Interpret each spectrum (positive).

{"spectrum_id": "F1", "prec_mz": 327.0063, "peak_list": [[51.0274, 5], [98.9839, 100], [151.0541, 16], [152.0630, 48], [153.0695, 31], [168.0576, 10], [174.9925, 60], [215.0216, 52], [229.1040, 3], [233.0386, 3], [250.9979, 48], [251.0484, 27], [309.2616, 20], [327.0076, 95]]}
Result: Likely formula C9H18Cl3O4P ([M+H]+, ion C9H19Cl3O4P+). It comes off at 134 s.

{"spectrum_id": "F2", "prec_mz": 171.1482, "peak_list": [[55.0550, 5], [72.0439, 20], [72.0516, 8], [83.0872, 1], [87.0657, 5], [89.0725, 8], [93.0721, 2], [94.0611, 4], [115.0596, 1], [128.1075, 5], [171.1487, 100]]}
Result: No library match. Formula: undetermined. By mass alone: 128.1075 C7H14NO+, 72.0439 C3H6NO+, 55.0550 C4H7+. It comes off at 225 s.

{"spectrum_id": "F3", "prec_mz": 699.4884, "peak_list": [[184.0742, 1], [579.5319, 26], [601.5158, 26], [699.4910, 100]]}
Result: Likely formula C37H73O8P ([M+Na]+, ion C37H73NaO8P+). Likely class: Glycerophospholipids. (p = 0.80). It comes off at 393 s.
Peaks:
  m/z 579.5319 C35H72NaO4+
  m/z 601.5158 C37H70NaO4+ (loss of H3PO4)
  m/z 699.4910 precursor

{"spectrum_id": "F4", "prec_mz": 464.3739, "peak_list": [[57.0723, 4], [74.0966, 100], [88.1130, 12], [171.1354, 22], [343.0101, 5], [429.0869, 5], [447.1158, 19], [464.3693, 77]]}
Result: Tentative composition C28H50NO4+. Likely class: Steroids and steroid derivatives. (p = 0.76). It comes off at 157 s.
Peaks:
  m/z 74.0966 C4H12N+
  m/z 88.1130 C5H14N+
  m/z 464.3693 precursor

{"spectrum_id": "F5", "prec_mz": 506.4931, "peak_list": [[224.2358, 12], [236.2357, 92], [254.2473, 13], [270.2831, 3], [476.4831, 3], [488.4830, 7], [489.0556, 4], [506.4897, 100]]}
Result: Tentatively the lipid Cer 33:1;O2 (C33H65NO3, [M+H-H2O]+). (p = 0.56). It comes off at 393 s.
Peaks:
  m/z 224.2358 C15H30N+
  m/z 236.2357 C16H30N+
  m/z 254.2473 C16H32NO+
  m/z 488.4830 C33H62NO+ (loss of H2O)
  m/z 506.4897 precursor

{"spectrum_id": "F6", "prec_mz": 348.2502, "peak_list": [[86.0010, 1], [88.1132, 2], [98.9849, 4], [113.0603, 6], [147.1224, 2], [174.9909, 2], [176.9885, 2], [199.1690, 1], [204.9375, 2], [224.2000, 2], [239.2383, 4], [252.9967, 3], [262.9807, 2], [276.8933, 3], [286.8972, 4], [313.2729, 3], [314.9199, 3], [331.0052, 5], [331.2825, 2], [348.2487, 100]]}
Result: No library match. Formula: undetermined. By mass alone: 147.1224 C5H15N4O+, 113.0603 C6H9O2+. It comes off at 140 s.

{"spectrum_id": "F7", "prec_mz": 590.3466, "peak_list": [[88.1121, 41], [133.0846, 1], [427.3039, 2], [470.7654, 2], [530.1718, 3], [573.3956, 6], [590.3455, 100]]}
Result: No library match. Tentative formulas, best first: C36H48NO6+ 0.24; C29H53NO9P+ 0.20. By mass alone: 88.1121 C5H14N+. It comes off at 101 s.

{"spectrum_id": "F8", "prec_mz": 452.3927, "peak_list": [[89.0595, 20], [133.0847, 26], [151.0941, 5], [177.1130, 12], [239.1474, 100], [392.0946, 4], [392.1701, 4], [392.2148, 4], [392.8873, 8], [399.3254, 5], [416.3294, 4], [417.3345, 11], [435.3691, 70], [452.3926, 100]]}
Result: Tentatively CCCCCCCCCCCCCCOCCOCCOCCOCCOCCO or a related isomer (C24H50O6, [M+NH4]+). Likely class: Organooxygen compounds. (p = 0.51). It comes off at 161 s.
Structure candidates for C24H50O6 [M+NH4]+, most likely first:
  43% CCCCCCCCCCCCCCOCCOCCOCCOCCOCCO
  5% CCCCCCCCCCCCC(C)OCCOCCOCCOCCOCCO (in silico)
  52% none of these
Peaks:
  m/z 239.1474 C10H23O6+
  m/z 435.3691 C24H51O6+ (loss of NH3)
  m/z 452.3926 precursor

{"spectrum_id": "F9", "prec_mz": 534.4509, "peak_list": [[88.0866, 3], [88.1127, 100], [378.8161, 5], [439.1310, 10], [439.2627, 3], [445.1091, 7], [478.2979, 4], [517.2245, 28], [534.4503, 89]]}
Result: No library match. Tentative formulas, best first: C33H60NO4+ 0.22. By mass alone: 88.1127 C5H14N+. It comes off at 340 s.

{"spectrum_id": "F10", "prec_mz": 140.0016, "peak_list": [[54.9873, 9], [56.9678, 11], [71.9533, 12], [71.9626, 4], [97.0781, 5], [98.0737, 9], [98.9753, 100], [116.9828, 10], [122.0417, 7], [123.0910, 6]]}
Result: Likely inorganic or metal-containing ion. (p = 0.80). It comes off at 399 s.

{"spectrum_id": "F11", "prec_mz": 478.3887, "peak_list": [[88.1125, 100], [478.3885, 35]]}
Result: Tentative composition C29H52NO4+. Likely class: Steroids and steroid derivatives. (p = 0.63). It comes off at 140 s.
Peaks:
  m/z 88.1125 C5H14N+
  m/z 478.3885 precursor

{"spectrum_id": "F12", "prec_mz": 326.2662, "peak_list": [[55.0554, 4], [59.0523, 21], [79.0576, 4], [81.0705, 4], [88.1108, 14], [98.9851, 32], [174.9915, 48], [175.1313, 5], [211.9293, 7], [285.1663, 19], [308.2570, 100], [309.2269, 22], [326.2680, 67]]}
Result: Tentative composition C19H36NO3+. It comes off at 134 s.

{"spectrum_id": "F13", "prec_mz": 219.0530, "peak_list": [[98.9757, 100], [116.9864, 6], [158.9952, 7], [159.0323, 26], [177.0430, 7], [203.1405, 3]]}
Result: Likely metal adduct ion. (p = 0.60). It comes off at 102 s.

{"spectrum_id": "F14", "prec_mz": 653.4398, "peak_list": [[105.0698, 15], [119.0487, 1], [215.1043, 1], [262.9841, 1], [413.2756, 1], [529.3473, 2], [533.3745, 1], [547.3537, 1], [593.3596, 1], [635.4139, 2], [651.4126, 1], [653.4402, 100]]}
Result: Tentative composition C40H61O7+. This ion alone may not settle the call. (p = 0.60). It comes off at 345 s.
Peaks:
  m/z 105.0698 C8H9+
  m/z 119.0487 C8H7O+
  m/z 215.1043 C14H15O2+
  m/z 529.3473 C32H49O6+
  m/z 533.3745 C39H49O+
  m/z 653.4402 precursor

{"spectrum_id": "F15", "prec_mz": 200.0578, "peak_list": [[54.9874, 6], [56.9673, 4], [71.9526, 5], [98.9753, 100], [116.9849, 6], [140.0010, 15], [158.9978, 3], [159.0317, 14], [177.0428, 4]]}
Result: Likely calcium adduct ion: CaC7H14NO3+. (p = 0.58). It comes off at 404 s.

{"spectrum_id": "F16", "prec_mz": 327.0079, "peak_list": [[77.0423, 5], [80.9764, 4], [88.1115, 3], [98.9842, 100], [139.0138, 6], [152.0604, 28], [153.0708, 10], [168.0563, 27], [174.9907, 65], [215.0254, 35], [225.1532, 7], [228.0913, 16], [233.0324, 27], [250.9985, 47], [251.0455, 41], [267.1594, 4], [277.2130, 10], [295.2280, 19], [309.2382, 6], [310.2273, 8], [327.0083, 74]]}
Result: Likely formula C9H18Cl3O4P ([M+H]+, ion C9H19Cl3O4P+). It comes off at 403 s.

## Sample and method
Sample metadata: run type: standard; material: lipid standards
Study: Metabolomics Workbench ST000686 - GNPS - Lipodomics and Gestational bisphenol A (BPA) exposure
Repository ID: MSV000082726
